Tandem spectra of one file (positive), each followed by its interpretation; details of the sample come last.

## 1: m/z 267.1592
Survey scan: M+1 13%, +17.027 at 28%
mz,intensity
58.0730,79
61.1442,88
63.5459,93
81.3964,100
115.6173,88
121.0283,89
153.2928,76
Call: Ion formula probably C15H23O4+. This scan alone may not settle the call. Much of the strong signal is not assigned to this ion. It comes off at 12.9 min. Energy setting: 30.

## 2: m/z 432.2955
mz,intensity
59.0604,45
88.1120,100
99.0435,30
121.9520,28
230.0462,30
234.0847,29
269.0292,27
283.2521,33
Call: Ion formula probably C22H42NO7+. This scan alone may not settle the call. The spectrum may be mixed. It comes off at 12.9 min. Energy setting: 30.

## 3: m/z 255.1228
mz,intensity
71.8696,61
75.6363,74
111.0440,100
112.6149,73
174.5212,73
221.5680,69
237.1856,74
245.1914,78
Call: Ion formula probably C13H19O5+. This ion alone may not settle the call. Much of the strong signal is not assigned to this ion. The spectrum may be mixed. It comes off at 12.9 min. Energy setting: 30.

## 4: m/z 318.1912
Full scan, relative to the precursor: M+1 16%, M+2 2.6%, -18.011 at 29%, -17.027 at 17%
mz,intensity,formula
75.0121,44,
97.0645,99,C6H9O+
99.0435,100,C5H7O2+
157.0862,57,C8H13O3+
Call: Ion formula probably C15H28NO6+. It comes off at 12.9 min. Energy setting: 30.

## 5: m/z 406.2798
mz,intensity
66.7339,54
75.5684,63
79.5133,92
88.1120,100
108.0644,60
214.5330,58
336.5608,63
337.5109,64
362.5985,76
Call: Ion formula probably C20H40NO7+. This scan alone may not settle the call. Much of the strong signal is not assigned to this ion. The spectrum may be mixed. It comes off at 12.9 min. Energy setting: 30.

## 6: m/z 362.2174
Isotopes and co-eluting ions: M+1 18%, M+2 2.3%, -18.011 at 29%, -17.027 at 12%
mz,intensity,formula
89.8618,49,
97.0644,73,C6H9O+
99.0437,100,C5H7O2+
123.0809,57,C8H11O+
138.0477,43,
325.0436,39,
Call: Ion formula probably C17H32NO7+. This scan alone may not settle the call. It comes off at 12.9 min. Energy setting: 30.
Structure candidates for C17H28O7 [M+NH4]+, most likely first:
- [6-oxo-6-(2-prop-2-enoyloxyethoxy)hexyl] 6-hydroxyhexanoate, C=CC(=O)OCCOC(=O)CCCCCOC(=O)CCCCCO, p=35%
- none of these, p=65%

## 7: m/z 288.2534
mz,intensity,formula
80.9689,17,
85.9716,16,
88.0755,52,C4H10NO+
106.0861,100,C4H12NO2+
114.8760,16,
120.0989,17,
123.0816,16,
134.9072,16,
227.1999,27,C14H27O2+ (C2H7NO lost)
288.2570,24,
Call: Tentatively Lauryl diethanolamide, CCCCCCCCCCCC(=O)N(CCO)CCO or a related isomer (C16H33NO3, [M+H]+). This scan alone may not settle the call. The spectrum may be mixed. It comes off at 12.9 min. Energy setting: 30.
Structure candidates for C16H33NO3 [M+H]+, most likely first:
- Lauryl diethanolamide, CCCCCCCCCCCC(=O)N(CCO)CCO, p=29%
- none of these, p=71%

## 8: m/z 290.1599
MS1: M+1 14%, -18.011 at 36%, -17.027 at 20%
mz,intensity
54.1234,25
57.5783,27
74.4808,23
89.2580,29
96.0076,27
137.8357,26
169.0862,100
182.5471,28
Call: Ion formula probably C13H24NO6+. Much of the strong signal is not assigned to this ion. It comes off at 12.9 min. Energy setting: 30.

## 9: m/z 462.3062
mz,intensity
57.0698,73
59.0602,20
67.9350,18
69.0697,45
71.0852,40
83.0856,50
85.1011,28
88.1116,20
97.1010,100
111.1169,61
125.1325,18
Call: Formula candidates: C23H44NO8+ 0.91. Under C23H44NO8+: fragments: 125.1325 C9H17+, 111.1169 C8H15+, 97.1010 C7H13+, 85.1011 C6H13+, 83.0856 C6H11+, 71.0852 C5H11+, 69.0697 C5H9+, 57.0698 C4H9+. The spectrum may be mixed. It comes off at 12.9 min. Energy setting: 30.

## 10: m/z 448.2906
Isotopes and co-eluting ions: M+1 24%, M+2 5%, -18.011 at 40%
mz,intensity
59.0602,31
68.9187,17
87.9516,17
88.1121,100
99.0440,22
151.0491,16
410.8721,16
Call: By mass alone: 99.0440 C5H7O2+, 88.1121 C5H14N+, 59.0602 C2H7N2+. It comes off at 12.9 min. Energy setting: 30.

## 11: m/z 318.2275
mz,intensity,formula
97.0647,48,C6H9O+
99.0441,100,C5H7O2+
101.9501,34,
113.0597,57,C6H9O2+
115.0754,50,C6H11O2+
Call: Ion formula probably C16H32NO5+. This scan alone may not settle the call. The spectrum may be mixed. It comes off at 12.9 min. Energy setting: 30.

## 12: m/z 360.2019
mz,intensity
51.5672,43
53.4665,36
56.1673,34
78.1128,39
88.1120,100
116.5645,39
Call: Ion formula probably C17H30NO7+. This ion alone may not settle the call. Much of the strong signal is not assigned to this ion. The spectrum may be mixed. It comes off at 12.9 min. Energy setting: 30.

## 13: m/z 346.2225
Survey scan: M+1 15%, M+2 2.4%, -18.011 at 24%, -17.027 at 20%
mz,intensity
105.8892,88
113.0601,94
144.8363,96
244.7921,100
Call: Ion formula probably C17H32NO6+. This scan alone may not settle the call. Much of the strong signal is not assigned to this ion. It comes off at 12.9 min. Energy setting: 30.

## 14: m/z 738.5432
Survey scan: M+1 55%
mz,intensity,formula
85.1011,73,C6H13+
597.5236,100,C40H69O3+
598.5234,25,
Call: Ion formula probably C42H77NO7P+. Likely class: Glycerophospholipids. This scan alone may not settle the call. It comes off at 12.9 min. Energy setting: 30.

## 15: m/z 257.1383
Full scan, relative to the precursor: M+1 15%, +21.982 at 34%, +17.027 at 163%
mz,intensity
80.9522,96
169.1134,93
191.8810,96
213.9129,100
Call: Ion formula C13H21O5+; adduct and structure open. This ion alone may not settle the call. It comes off at 12.9 min. Energy setting: 30.

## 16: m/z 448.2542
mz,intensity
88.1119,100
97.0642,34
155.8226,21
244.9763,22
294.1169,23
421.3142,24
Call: By mass alone: 97.0642 C6H9O+, 88.1119 C5H14N+. The spectrum may be mixed. It comes off at 12.9 min. Energy setting: 30.

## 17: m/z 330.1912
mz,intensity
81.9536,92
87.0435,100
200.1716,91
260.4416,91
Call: Ion formula probably C16H28NO6+. This scan alone may not settle the call. Much of the strong signal is not assigned to this ion. The spectrum may be mixed. It comes off at 12.9 min. Energy setting: 30.

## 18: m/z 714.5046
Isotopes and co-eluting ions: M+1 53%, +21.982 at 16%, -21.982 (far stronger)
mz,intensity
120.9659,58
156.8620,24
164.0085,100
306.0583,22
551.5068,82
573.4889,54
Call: Ion C37H74NNaO8P+, likely [M+Na]+ of C37H74NO8P; structure open. It comes off at 12.9 min. Energy setting: 30.

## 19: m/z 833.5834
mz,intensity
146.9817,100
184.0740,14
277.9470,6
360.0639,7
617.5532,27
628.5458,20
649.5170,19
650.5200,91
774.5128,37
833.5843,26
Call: Probably PC 38:4, C46H84NO8P, as [M+Na]+. What was isolated is the M+1 isotope of that ion. The spectrum may be mixed. It comes off at 12.9 min. Energy setting: 30.

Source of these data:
Mass spectrometer: Thermo Orbitrap ID-X Tribrid
Run type: pooled QC
Method: positive mode lipidomics, C18
Sample: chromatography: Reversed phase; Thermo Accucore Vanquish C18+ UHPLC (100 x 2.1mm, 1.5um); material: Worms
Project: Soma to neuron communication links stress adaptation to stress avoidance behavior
